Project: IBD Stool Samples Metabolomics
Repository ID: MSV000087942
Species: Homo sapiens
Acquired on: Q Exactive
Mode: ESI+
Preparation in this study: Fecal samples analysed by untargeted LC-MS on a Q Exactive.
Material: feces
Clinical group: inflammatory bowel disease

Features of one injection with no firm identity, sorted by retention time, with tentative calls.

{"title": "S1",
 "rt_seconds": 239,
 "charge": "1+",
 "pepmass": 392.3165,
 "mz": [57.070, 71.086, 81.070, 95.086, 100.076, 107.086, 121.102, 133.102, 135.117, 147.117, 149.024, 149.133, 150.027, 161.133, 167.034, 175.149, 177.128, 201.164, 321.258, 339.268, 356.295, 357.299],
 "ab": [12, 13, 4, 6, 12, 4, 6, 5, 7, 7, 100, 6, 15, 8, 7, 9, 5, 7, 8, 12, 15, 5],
 "assignment": ["C4H9+", "C5H11+", "", "C7H11+", "C5H10NO+", "", "C9H13+", "C10H13+", "C10H15+", "C11H15+", "C8H5O3+", "C11H17+", "", "C12H17+", "", "C13H19+", "C12H17O+", "C15H21+", "C24H33+ (loss of H9NO3)", "C24H35O+ (loss of 2 H2O + NH3)", "C24H38NO+ (loss of 2 H2O)", ""]}
Interpretation: C24H42NO3+; most likely C24H41NO3 as [M+H]+. No structure assigned.
Possible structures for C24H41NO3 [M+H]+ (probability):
  CC(CCC(N)=O)C1CCC2C3CCC4CC(O)CCC4(C)C3CC(O)C12C (0.07)
  CC(CCC(N)=O)C1CCC2C3CC(O)C4CC(O)CCC4(C)C3CCC12C (in silico) (0.06)
  not listed (0.87)

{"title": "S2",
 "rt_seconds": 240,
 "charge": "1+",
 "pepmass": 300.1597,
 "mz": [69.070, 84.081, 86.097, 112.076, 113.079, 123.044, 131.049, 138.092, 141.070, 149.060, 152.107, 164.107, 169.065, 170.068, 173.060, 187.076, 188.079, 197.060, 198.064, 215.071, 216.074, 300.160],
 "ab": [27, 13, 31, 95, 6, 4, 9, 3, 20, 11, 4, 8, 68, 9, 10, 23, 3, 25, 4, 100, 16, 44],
 "assignment": ["C5H9+", "C5H10N+", "C5H12N+", "C6H10NO+", "", "C7H7O2+", "C9H7O+", "", "C11H9+", "C9H9O2+", "C9H14NO+", "C10H14NO+", "C12H9O+", "", "C11H9O2+", "C12H11O2+", "", "C13H9O2+", "", "C13H11O3+ (loss of C5H11N)", "", "precursor"]}
Interpretation: Tentatively O=C(C=CC=CC=Cc1ccc(O)c(O)c1)N1CCCCC1 (C18H21NO3, [M+H]+).
Possible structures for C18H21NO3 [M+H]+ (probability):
  O=C(C=CC=CC=Cc1ccc(O)c(O)c1)N1CCCCC1 (0.56)
  not listed (0.44)

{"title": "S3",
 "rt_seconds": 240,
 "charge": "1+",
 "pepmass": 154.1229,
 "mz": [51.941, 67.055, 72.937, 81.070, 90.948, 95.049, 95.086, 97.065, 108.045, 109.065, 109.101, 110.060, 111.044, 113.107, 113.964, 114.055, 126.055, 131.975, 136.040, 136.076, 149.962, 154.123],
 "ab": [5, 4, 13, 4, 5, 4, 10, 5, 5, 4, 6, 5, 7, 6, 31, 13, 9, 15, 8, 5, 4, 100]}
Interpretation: Ion formula probably C9H16NO+. A better scan would help confirm this.

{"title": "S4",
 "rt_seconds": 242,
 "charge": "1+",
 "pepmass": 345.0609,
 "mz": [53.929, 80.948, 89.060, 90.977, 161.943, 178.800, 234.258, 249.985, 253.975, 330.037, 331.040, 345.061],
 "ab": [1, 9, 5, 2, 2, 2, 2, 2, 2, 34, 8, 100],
 "assignment": ["", "", "", "", "", "", "", "", "", "C16H10O8+•", "", "precursor"]}
Interpretation: C17H13O8+; most likely C17H12O8 as [M+H]+. No structure assigned. A better scan would help confirm this.

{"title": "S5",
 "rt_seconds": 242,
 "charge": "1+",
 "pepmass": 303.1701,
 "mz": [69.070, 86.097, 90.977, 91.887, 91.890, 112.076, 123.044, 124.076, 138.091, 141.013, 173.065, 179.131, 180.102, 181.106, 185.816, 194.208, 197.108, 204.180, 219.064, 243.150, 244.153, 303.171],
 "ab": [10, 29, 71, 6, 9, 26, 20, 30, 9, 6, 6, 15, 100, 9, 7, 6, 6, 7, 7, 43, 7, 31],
 "assignment": ["C5H9+", "C5H12N+", "", "", "", "C6H10NO+", "C7H7O2+", "C7H10NO+", "C8H12NO+", "", "", "C11H17NO+•", "C10H14NO2+", "", "", "", "C13H13N2+", "", "", "C15H19N2O+ (loss of C2H4O2)", "", "precursor"]}
Interpretation: C17H23N2O3+; most likely C17H22N2O3 as [M+H]+. No structure assigned. A better scan would help confirm this.
Possible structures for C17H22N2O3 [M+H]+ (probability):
  CCC1=C(C)C(=O)NC1=Cc1[nH]c(C)c(CCC(=O)O)c1C (0.23)
  not listed (0.77)

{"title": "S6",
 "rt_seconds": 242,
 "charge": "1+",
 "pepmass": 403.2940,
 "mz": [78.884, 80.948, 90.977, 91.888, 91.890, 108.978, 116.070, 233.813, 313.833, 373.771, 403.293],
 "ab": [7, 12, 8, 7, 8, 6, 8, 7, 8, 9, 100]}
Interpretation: The ion is C22H40N2NaO3+. This ion alone may not settle the call.

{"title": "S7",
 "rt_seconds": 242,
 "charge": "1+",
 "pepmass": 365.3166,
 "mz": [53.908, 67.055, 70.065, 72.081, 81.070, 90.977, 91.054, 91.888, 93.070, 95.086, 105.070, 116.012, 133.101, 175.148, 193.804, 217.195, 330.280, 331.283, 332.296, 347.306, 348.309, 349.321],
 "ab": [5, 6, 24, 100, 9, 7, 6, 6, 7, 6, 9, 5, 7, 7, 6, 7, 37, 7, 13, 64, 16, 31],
 "assignment": ["", "C5H7+", "C4H8N+", "C4H10N+", "C6H9+", "", "C7H7+", "", "C7H9+", "C7H11+", "C8H9+", "", "C10H13+", "C13H19+", "", "C16H25+", "C22H36NO+ (loss of H2O + NH3)", "", "", "C22H39N2O+ (loss of H2O)", "", ""]}
Interpretation: A weak lead: FA 18:3;O amide of putrescine, C22H40N2O2, [M+H]+.

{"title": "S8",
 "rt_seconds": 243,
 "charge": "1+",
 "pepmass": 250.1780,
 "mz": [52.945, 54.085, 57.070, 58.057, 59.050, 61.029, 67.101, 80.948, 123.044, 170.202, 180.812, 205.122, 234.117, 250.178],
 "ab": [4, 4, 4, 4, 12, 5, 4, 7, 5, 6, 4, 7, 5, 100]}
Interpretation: The ion is C13H25NNaO2+. This ion alone may not settle the call.

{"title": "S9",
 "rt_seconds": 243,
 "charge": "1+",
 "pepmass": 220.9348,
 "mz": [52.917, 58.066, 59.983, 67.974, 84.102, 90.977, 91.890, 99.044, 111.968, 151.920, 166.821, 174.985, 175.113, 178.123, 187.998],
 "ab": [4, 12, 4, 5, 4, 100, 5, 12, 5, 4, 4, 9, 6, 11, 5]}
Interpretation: Reads as inorganic or metal-containing ion.

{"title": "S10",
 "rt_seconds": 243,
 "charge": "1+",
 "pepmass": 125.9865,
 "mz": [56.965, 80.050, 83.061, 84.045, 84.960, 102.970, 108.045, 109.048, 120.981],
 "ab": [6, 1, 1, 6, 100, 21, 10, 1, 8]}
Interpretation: Reads as calcium adduct ion (CaC3H4NO2+).

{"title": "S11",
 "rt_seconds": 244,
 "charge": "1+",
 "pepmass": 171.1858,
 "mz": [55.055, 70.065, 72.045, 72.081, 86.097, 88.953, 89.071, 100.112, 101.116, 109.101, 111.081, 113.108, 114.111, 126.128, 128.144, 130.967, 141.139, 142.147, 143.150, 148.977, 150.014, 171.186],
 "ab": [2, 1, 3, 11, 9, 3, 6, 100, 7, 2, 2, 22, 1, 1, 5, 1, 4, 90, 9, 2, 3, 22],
 "assignment": ["", "", "", "C4H10N+ (loss of C6H13N)", "C5H12N+ (loss of C5H11N)", "", "", "C6H14N+ (loss of C4H9N)", "", "", "", "C6H13N2+ (loss of C4H10)", "", "", "C8H18N+ (loss of C2H5N)", "", "", "", "", "", "", "precursor"]}
Interpretation: C10H23N2+; most likely C10H22N2 as [M+H]+. No structure assigned.
Possible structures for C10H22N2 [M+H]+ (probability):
  N,N,N',N'-tetraethylethene-1,2-diamine, CCN(C=CN(CC)CC)CC (0.17)
  not listed (0.83)

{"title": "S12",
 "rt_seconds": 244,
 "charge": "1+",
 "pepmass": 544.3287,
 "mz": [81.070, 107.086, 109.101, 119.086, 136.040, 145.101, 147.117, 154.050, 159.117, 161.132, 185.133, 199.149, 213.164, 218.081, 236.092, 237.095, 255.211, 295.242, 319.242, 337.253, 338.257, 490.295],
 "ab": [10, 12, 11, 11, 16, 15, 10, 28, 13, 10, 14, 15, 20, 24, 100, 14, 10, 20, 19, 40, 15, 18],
 "assignment": ["C6H9+", "C8H11+", "C8H13+", "C9H11+", "C7H6NO2+", "C11H13+", "C11H15+", "C7H8NO3+", "C12H15+", "C12H17+", "C14H17+", "C15H19+", "C16H21+", "C12H12NO3+", "C12H14NO4+", "", "C19H27+", "C22H31+", "C24H31+", "C24H33O+", "", "C31H40NO4+ (loss of 3 H2O)"]}
Interpretation: C31H46NO7+; most likely C31H45NO7 as [M+H]+. No structure assigned. Likely class: Steroids and steroid derivatives.
Possible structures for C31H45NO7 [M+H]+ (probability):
  CC(CCC(=O)Nc1ccc(O)c(C(=O)O)c1)C1CCC2C3C(O)CC4CC(O)CCC4(C)C3CC(O)C12C (in silico) (0.17)
  not listed (0.83)

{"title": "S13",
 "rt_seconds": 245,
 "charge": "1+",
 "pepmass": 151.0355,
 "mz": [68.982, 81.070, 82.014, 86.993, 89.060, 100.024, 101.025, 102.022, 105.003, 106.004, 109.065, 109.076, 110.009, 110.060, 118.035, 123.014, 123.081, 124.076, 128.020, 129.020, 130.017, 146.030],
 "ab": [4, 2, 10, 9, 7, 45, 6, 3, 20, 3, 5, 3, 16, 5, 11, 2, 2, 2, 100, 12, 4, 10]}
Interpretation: Reads as magnesium adduct ion (MgC5H7N2O2+).

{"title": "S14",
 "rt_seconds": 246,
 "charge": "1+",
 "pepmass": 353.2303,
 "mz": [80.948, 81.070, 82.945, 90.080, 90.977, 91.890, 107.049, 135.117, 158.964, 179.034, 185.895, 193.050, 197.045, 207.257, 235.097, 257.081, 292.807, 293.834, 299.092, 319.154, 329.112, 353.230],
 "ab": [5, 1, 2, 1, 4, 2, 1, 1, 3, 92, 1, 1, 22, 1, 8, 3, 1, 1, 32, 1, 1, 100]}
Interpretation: Ion formula probably C18H34NaO5+.

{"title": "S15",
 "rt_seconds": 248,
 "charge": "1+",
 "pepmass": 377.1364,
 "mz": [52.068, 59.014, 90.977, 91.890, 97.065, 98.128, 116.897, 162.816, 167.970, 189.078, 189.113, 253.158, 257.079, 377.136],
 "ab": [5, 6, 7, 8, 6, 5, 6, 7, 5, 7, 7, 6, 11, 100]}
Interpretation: C21H22NaO5+; most likely C21H22O5 as [M+Na]+. No structure assigned.

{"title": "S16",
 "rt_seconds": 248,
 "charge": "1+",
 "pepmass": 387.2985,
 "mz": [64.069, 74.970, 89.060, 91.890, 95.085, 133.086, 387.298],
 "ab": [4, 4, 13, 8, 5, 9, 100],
 "assignment": ["", "", "", "", "C7H11+", "", "precursor"]}
Interpretation: A weak lead: FA 18:3;O amide of putrescine, C22H40N2O2, [M+Na]+. This ion alone may not settle the call.

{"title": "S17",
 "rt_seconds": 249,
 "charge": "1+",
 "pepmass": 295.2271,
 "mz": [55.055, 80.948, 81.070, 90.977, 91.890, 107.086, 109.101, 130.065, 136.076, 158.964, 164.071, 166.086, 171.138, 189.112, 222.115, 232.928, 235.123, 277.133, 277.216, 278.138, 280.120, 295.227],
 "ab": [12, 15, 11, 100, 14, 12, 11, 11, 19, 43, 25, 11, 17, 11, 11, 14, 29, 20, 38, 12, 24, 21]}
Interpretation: Ion formula probably C18H31O3+.

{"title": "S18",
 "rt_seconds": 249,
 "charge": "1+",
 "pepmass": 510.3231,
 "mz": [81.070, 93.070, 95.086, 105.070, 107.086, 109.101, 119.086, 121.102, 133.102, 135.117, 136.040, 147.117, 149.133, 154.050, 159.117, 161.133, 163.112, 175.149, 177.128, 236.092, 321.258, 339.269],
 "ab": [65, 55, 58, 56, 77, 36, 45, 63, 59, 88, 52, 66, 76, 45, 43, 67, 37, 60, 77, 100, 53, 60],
 "assignment": ["C6H9+", "C7H9+", "C7H11+", "C8H9+", "C8H11+", "C8H13+", "C9H11+", "C9H13+", "C10H13+", "C10H15+", "C7H6NO2+", "C11H15+", "C11H17+", "C7H8NO3+", "C12H15+", "C12H17+", "C11H15O+", "C13H19+", "C12H17O+", "C12H14NO4+", "C24H33+", "C24H35O+"]}
Interpretation: Ion formula probably C31H44NO5+.

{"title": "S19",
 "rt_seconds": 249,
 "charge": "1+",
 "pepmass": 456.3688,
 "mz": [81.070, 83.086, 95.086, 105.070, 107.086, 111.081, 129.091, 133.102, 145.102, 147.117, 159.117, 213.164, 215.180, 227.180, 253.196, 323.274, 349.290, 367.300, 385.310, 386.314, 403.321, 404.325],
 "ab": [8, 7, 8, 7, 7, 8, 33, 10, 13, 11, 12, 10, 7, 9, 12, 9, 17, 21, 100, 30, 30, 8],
 "assignment": ["C6H9+", "C6H11+", "C7H11+", "C8H9+", "C8H11+", "C7H11O+", "C7H13O2+", "C10H13+", "C11H13+", "C11H15+", "C12H15+", "C16H21+", "C16H23+", "C17H23+", "", "C24H35+", "", "C26H39O+ (loss of H11NO4)", "C26H41O2+ (loss of H9NO3)", "", "C26H43O3+ (loss of 2 H2O + NH3)", ""]}
Interpretation: [M+NH4]+ of C26H46O5; a weak lead is CC(O)C(O)CCC(C)C1CCC2C3C(O)CC4CC(O)CCC4(C)C3CC(O)C12C or something close to it. Likely class: Steroids and steroid derivatives.
Possible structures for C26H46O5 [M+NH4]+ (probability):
  CC(O)C(O)CCC(C)C1CCC2C3C(O)CC4CC(O)CCC4(C)C3CC(O)C12C (0.22)
  CC(CCC(O)CCO)C1CCC2C3C(O)CC4CC(O)CCC4(C)C3CC(O)C12C (0.13)
  not listed (0.65)

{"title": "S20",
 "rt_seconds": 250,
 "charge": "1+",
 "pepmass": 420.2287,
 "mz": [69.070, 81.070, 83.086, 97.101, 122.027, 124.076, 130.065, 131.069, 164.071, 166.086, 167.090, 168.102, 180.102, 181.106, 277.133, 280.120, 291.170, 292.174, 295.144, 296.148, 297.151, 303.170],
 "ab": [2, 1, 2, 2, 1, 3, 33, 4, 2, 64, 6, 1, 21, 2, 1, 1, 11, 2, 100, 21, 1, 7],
 "assignment": ["", "", "", "", "", "", "C9H8N+", "", "", "C9H12NO2+", "", "", "C10H14NO2+", "", "", "", "C16H23N2O3+", "", "C18H19N2O2+", "", "", "C17H23N2O3+"]}
Interpretation: Ion formula probably C25H30N3O3+.

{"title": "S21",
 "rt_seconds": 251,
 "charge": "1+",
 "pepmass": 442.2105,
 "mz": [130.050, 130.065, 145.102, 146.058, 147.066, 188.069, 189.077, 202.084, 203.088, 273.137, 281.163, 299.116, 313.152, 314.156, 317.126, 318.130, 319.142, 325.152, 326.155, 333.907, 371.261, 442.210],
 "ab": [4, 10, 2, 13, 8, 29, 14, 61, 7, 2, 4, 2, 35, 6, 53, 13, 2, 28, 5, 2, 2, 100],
 "assignment": ["C5H8NO3+", "C9H8N+", "", "C7H9NNaO+", "", "C9H11NNaO2+", "C9H12NNaO2+•", "C10H13NNaO2+", "", "", "C16H22N2NaO+", "", "C16H22N2NaO3+", "", "C18H18N2NaO2+", "", "", "C17H22N2NaO3+", "", "", "", "precursor"]}
Interpretation: C25H29N3NaO3+; most likely C25H29N3O3 as [M+Na]+. No structure assigned.

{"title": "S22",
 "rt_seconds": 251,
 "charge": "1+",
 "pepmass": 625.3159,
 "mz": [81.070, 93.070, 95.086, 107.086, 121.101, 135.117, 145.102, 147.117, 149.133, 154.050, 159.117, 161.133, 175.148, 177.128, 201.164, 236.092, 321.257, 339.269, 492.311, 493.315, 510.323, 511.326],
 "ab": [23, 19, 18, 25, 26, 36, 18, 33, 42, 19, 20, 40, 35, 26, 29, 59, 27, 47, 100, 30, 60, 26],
 "assignment": ["C6H9+", "C7H9+", "C7H11+", "C8H11+", "C9H13+", "C10H15+", "C11H13+", "C11H15+", "C11H17+", "C7H8NO3+", "C12H15+", "C12H17+", "C13H19+", "C12H17O+", "C15H21+", "C12H14NO4+", "C16H37N2O2S+", "C24H35O+", "", "", "", ""]}
Interpretation: C31H49N2O9S+; most likely C31H45NO9S as [M+NH4]+. No structure assigned.
Possible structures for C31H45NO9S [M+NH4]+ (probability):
  CC(CCC(=O)Nc1ccc(O)c(C(=O)O)c1)C1CCC2C3C(O)CC4CC(OS(=O)(=O)O)CCC4(C)C3CCC12C (in silico) (0.12)
  CC(CCC(=O)Nc1ccc(O)c(C(=O)O)c1)C1CCC2C3C(OS(=O)(=O)O)CC4CC(O)CCC4(C)C3CCC12C (in silico) (0.03)
  not listed (0.85)
